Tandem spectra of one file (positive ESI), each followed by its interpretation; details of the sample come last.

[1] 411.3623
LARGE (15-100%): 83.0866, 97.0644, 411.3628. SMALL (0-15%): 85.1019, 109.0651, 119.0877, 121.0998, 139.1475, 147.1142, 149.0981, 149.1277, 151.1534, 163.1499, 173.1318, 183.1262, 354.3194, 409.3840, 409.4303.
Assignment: Tentative composition C29H47O+. Retention 9.1 min.

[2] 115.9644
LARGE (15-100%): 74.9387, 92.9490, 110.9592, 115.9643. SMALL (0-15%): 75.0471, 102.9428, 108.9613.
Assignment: Reads as inorganic or metal-containing ion. (p = 0.80). Retention 10.2 min.

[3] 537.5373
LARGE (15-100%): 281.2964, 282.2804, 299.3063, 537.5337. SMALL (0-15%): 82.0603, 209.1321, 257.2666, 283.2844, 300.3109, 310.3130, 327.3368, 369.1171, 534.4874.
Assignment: Tentatively N-[2-(hexadecanoylamino)ethyl]hexadecanamide, CCCCCCCCCCCCCCCC(=O)NCCNC(=O)CCCCCCCCCCCCCCC or a related isomer (C34H68N2O2, [M+H]+). Class: Fatty Acyls. (p = 0.67). Retention 9.6 min.
Peaks: 281.2964 C18H37N2+; 282.2804 C18H36NO+; 299.3063 C18H39N2O+; 327.3368 C20H43N2O+; 537.5337 C34H69N2O2+ (precursor)
Ranked candidates for C34H68N2O2 [M+H]+: N-[2-(hexadecanoylamino)ethyl]hexadecanamide, CCCCCCCCCCCCCCCC(=O)NCCNC(=O)CCCCCCCCCCCCCCC (67%); other (33%)

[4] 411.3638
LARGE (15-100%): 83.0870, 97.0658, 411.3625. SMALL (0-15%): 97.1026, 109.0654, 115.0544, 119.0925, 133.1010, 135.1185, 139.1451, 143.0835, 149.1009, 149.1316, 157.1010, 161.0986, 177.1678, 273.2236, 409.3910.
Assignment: Tentative composition C29H47O+. A better scan would help confirm this. Retention 9.1 min.

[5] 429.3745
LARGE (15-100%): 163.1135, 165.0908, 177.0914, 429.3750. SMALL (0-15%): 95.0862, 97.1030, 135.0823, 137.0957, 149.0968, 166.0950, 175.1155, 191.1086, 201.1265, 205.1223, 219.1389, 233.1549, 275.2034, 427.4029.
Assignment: Ion formula C29H49O2+; adduct and structure open. A better scan would help confirm this. (p = 0.97). Retention 8.9 min.
Peaks: 95.0862 C7H11+; 137.0957 C9H13O+; 149.0968 C10H13O+; 165.0908 C10H13O2+; 177.0914 C11H13O2+; 205.1223 C13H17O2+; 219.1389 C14H19O2+; 233.1549 C15H21O2+ loss of C14H28; 429.3750 C29H49O2+ (precursor)

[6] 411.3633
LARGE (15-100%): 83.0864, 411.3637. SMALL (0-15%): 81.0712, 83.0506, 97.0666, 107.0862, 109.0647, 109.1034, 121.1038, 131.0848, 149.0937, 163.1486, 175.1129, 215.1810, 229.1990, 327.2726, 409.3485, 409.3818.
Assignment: Tentative composition C29H47O+. (p = 0.80). Retention 9.1 min.
Peaks: 83.0864 C6H11+; 107.0862 C8H11+; 109.0647 C7H9O+; 163.1486 C12H19+; 175.1129 C12H15O+; 215.1810 C16H23+ loss of C13H24O; 411.3637 C29H47O+ (precursor)
Ranked candidates for C29H46O [M+H]+: Stigmasta-4,22-dien-3-one, CCC(C=CC(C)C1CCC2C3CCC4=CC(=O)CCC4(C)C3CCC12C)C(C)C (21%); Stigmasta-4,6-dien-3-one, CCC(CCC(C)C1CCC2C3C=CC4=CC(=O)CCC4(C)C3CCC12C)C(C)C (7%); C=C(CCC(C)C1CCC2C3CCC4=CC(=O)CCC4(C)C3CCC12C)C(C)(C)C (7%); CC(C)=C(C)CCC(C)C1CCC2C3C(C)CC4=CC(=O)CCC4(C)C3CCC12C (5%); C=C(C)C(C)(C)CCC(C)C1CCC2C3CCC4=CC(=O)CCC4(C)C3CCC12C (4%); other (56%)

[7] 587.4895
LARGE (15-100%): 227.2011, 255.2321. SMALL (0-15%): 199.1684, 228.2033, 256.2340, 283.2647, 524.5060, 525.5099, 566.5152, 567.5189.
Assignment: Ranked ion formulas (unconfirmed): C35H63N4O3+, score 0.09. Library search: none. Retention 8.8 min.

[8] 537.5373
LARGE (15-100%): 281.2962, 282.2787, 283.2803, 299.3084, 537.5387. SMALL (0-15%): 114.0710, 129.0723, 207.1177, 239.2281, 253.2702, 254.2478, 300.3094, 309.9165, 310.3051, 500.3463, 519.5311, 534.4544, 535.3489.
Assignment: Tentative composition C34H69N2O2+. A better scan would help confirm this. (p = 0.58). Retention 9.6 min.
Peaks: 254.2478 C16H32NO+; 281.2962 C18H37N2+; 282.2787 C18H36NO+; 537.5387 C34H69N2O2+ (precursor)
Ranked candidates for C34H68N2O2 [M+H]+: N-[2-(hexadecanoylamino)ethyl]hexadecanamide, CCCCCCCCCCCCCCCC(=O)NCCNC(=O)CCCCCCCCCCCCCCC (38%); other (62%)

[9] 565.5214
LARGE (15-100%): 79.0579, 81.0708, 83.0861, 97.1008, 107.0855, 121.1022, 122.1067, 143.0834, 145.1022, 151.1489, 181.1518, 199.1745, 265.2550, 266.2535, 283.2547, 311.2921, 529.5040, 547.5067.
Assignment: Ion formula C36H69O4+; adduct and structure open. A better scan would help confirm this. Retention 10.1 min.

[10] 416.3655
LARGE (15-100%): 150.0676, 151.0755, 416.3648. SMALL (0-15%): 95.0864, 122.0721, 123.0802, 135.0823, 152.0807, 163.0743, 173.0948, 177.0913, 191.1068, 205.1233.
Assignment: Ranked ion formulas (unconfirmed): C24H51NO2P+, score 0.14. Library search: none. Retention 8.8 min.

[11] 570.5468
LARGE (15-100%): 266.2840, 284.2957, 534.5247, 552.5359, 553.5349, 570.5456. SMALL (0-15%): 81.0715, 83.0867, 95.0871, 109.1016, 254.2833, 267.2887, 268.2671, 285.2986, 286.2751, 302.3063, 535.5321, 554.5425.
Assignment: Tentatively the lipid Cer 35:0;O3 (C35H71NO4, [M+H]+). (p = 0.52). Retention 8.7 min.
Peaks: 83.0867 C6H11+; 109.1016 C8H13+; 266.2840 C18H36N+; 284.2957 C18H38NO+; 534.5247 C35H68NO2+ loss of 2 H2O; 552.5359 C35H70NO3+ loss of H2O; 570.5456 C35H72NO4+ (precursor)

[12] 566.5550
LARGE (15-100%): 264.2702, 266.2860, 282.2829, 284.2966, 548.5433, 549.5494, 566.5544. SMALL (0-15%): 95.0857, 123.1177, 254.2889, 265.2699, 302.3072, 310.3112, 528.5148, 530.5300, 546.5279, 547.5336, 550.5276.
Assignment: Tentatively the lipid Cer 36:1;O2 (C36H71NO3, [M+H]+). (p = 0.55). Retention 9.3 min.
Peaks: 95.0857 C7H11+; 123.1177 C9H15+; 264.2702 C18H34N+; 266.2860 C18H36N+; 284.2966 C18H38NO+; 302.3072 C18H40NO2+; 310.3112 C20H40NO+; 530.5300 C36H68NO+ loss of 2 H2O; 548.5433 C36H70NO2+ loss of H2O; 566.5544 C36H72NO3+ (precursor)

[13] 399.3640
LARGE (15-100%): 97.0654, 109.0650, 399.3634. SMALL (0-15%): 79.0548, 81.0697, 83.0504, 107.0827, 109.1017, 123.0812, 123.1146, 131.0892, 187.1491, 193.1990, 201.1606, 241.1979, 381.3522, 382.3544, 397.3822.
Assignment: [M+H]+ of C28H46O; best candidate, uncertain: campest-4-en-3-one, CC(C)C(C)CCC(C)C1CCC2C3CCC4=CC(=O)CCC4(C)C3CCC12C. Class: Steroids and steroid derivatives. (p = 0.67). Retention 9.0 min.
Peaks: 79.0548 C6H7+; 81.0697 C6H9+; 97.0654 C6H9O+; 109.0650 C7H9O+; 109.1017 C8H13+; 123.0812 C8H11O+; 187.1491 C14H19+; 381.3522 C28H45+ loss of H2O; 399.3634 C28H47O+ (precursor)
Ranked candidates for C28H46O [M+H]+: campest-4-en-3-one, CC(C)C(C)CCC(C)C1CCC2C3CCC4=CC(=O)CCC4(C)C3CCC12C (67%); CCC(C)CCCC(C)C1CCC2C3CCC4=CC(=O)CCC4(C)C3CCC12C (3%); other (30%)

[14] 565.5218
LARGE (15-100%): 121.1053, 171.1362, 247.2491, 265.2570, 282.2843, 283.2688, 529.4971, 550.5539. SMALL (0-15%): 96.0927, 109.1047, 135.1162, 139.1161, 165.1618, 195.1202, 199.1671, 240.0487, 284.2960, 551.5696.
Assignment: Tentative composition C36H69O4+. Much of the strong signal is not assigned to this ion. Retention 10.1 min.

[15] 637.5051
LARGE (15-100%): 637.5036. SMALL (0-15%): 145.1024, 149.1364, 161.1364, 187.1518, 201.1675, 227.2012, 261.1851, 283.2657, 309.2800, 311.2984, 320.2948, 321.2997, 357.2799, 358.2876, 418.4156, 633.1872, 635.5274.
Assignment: Low-mass fragments fit 145.1024 C11H13+. Formula: undetermined. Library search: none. Retention 9.3 min.

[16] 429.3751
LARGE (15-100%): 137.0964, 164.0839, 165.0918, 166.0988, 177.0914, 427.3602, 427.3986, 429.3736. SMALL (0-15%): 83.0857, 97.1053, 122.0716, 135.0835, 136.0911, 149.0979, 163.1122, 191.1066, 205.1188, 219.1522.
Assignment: Ion formula C29H49O2+; adduct and structure open. A better scan would help confirm this. (p = 0.95). Retention 8.7 min.
Peaks: 83.0857 C6H11+; 137.0964 C9H13O+; 163.1122 C11H15O+; 164.0839 C10H12O2+•; 165.0918 C10H13O2+; 166.0988 C10H14O2+•; 177.0914 C11H13O2+; 191.1066 C12H15O2+; 429.3736 C29H49O2+ (precursor)

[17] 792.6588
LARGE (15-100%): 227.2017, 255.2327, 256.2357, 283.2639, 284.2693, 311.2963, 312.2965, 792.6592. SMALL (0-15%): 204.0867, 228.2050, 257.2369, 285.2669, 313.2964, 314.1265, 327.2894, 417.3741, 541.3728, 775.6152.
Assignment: Tentatively CCCCCCCCCCCCCCCCCC(=O)OCCOCCOCCOCCOCCOCCOCCOC(=O)CCCCCCCCCCC or a related isomer (C44H86O10, [M+NH4]+). Class: Glycerolipids. (p = 0.57). Retention 9.4 min.
Peaks: 227.2017 C14H27O2+; 255.2327 C16H31O2+; 283.2639 C18H35O2+; 311.2963 C20H39O2+; 792.6592 C44H90NO10+ (precursor)
Ranked candidates for C44H86O10 [M+NH4]+: CCCCCCCCCCCCCCCCCC(=O)OCCOCCOCCOCCOCCOCCOCCOC(=O)CCCCCCCCCCC (57%); other (43%)

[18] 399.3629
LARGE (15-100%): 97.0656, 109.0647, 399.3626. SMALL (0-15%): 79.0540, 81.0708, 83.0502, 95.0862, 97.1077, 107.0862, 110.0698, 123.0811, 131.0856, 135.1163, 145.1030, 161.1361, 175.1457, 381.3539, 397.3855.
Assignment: [M+H]+ of C28H46O; best candidate, uncertain: campest-4-en-3-one, CC(C)C(C)CCC(C)C1CCC2C3CCC4=CC(=O)CCC4(C)C3CCC12C. Class: Steroids and steroid derivatives. (p = 0.66). Retention 9.0 min.
Peaks: 79.0540 C6H7+; 81.0708 C6H9+; 83.0502 C5H7O+; 95.0862 C7H11+; 97.0656 C6H9O+; 107.0862 C8H11+; 109.0647 C7H9O+; 123.0811 C8H11O+; 131.0856 C10H11+; 381.3539 C28H45+ loss of H2O; 399.3626 C28H47O+ (precursor)
Ranked candidates for C28H46O [M+H]+: campest-4-en-3-one, CC(C)C(C)CCC(C)C1CCC2C3CCC4=CC(=O)CCC4(C)C3CCC12C (66%); CCC(C)CCCC(C)C1CCC2C3CCC4=CC(=O)CCC4(C)C3CCC12C (3%); other (31%)

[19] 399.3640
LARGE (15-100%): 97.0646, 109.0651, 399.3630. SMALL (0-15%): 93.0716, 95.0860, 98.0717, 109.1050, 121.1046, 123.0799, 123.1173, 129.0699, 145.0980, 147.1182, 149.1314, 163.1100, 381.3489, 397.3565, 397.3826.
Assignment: Ion C28H47O+, likely [M+H]+ of C28H46O; structure open. Class: Steroids and steroid derivatives. A better scan would help confirm this. (p = 0.92). Retention 9.0 min.
Peaks: 95.0860 C7H11+; 97.0646 C6H9O+; 109.0651 C7H9O+; 123.0799 C8H11O+; 123.1173 C9H15+; 129.0699 C10H9+; 147.1182 C11H15+; 399.3630 C28H47O+ (precursor)
Ranked candidates for C28H46O [M+H]+: campest-4-en-3-one, CC(C)C(C)CCC(C)C1CCC2C3CCC4=CC(=O)CCC4(C)C3CCC12C (43%); CCC(C)CCCC(C)C1CCC2C3CCC4=CC(=O)CCC4(C)C3CCC12C (9%); CCC(CCCC1CCC2C3CCC4=CC(=O)CCC4(C)C3CCC12C)C(C)C (4%); CC(C)CCCC(C)C1CCC2C3C(C)CC4=CC(=O)CCC4(C)C3CCC12C (4%); CC(C)CCCC(C)C1CCC2C3CC(C)C4=CC(=O)CCC4(C)C3CCC12C (4%); other (36%)

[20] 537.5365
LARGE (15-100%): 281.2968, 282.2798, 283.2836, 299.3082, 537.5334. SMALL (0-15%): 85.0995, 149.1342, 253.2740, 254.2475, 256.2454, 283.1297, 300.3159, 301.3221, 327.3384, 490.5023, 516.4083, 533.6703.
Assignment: Tentatively N-[2-(hexadecanoylamino)ethyl]hexadecanamide, CCCCCCCCCCCCCCCC(=O)NCCNC(=O)CCCCCCCCCCCCCCC or a related isomer (C34H68N2O2, [M+H]+). Class: Fatty Acyls. (p = 0.66). Retention 9.7 min.
Peaks: 254.2475 C16H32NO+; 281.2968 C18H37N2+; 282.2798 C18H36NO+; 299.3082 C18H39N2O+; 537.5334 C34H69N2O2+ (precursor)
Ranked candidates for C34H68N2O2 [M+H]+: N-[2-(hexadecanoylamino)ethyl]hexadecanamide, CCCCCCCCCCCCCCCC(=O)NCCNC(=O)CCCCCCCCCCCCCCC (66%); other (34%)

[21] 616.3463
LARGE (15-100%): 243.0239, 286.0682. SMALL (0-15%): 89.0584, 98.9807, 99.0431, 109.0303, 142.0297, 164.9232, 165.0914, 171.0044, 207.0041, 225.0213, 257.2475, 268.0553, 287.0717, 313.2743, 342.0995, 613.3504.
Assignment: Ion C27H55NO12P+, likely [M+H]+ of C27H54NO12P; structure open. Class: Glycerophospholipids. (p = 0.76). Retention 10.1 min.
Peaks: 165.0914 C10H13O2+; 257.2475 C16H33O2+; 286.0682 C8H17NO8P+; 313.2743 C19H37O3+

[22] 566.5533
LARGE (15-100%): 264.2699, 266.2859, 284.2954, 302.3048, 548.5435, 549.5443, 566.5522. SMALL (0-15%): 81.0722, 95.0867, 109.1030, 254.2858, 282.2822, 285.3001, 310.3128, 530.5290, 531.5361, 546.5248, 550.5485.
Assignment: Tentatively the lipid Cer 36:1;O2 (C36H71NO3, [M+H]+). (p = 0.56). Retention 9.3 min.
Peaks: 95.0867 C7H11+; 254.2858 C17H36N+; 264.2699 C18H34N+; 266.2859 C18H36N+; 284.2954 C18H38NO+; 310.3128 C20H40NO+; 530.5290 C36H68NO+ loss of 2 H2O; 548.5435 C36H70NO2+ loss of H2O; 566.5522 C36H72NO3+ (precursor)

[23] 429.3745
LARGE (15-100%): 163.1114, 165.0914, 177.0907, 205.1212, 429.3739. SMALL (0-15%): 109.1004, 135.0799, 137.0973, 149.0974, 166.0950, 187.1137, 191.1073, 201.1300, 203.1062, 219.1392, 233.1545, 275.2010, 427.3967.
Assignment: Ion formula C29H49O2+; adduct and structure open. A better scan would help confirm this. (p = 0.97). Retention 8.9 min.
Peaks: 135.0799 C9H11O+; 137.0973 C9H13O+; 149.0974 C10H13O+; 163.1114 C11H15O+; 165.0914 C10H13O2+; 177.0907 C11H13O2+; 191.1073 C12H15O2+; 219.1392 C14H19O2+; 233.1545 C15H21O2+ loss of C14H28; 275.2010 C18H27O2+ loss of C11H22; 429.3739 C29H49O2+ (precursor)

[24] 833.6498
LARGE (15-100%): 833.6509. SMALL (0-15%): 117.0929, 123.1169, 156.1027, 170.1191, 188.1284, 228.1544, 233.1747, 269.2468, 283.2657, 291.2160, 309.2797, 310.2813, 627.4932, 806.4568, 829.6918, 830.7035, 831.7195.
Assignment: Low-mass fragments fit 156.1027 C8H14NO2+, 123.1169 C9H15+. Formula: undetermined. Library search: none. Retention 10.0 min.

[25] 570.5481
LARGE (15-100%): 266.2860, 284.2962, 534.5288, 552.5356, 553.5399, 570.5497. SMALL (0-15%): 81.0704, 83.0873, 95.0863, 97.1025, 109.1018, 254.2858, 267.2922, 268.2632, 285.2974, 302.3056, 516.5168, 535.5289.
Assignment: Tentatively the lipid Cer 35:0;O3 (C35H71NO4, [M+H]+). (p = 0.52). Retention 8.7 min.
Peaks: 81.0704 C6H9+; 95.0863 C7H11+; 109.1018 C8H13+; 254.2858 C17H36N+; 266.2860 C18H36N+; 268.2632 C17H34NO+; 284.2962 C18H38NO+; 302.3056 C18H40NO2+; 516.5168 C35H66NO+ loss of 3 H2O; 534.5288 C35H68NO2+ loss of 2 H2O; 552.5356 C35H70NO3+ loss of H2O; 570.5497 C35H72NO4+ (precursor)

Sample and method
Source: Homo sapiens
Acquired on: maXis
Method: maXis QTOF LC-MS
Dataset: American Gut Project - Subset of High vs Low Plant Eaters - MZmine Processing for FBMN
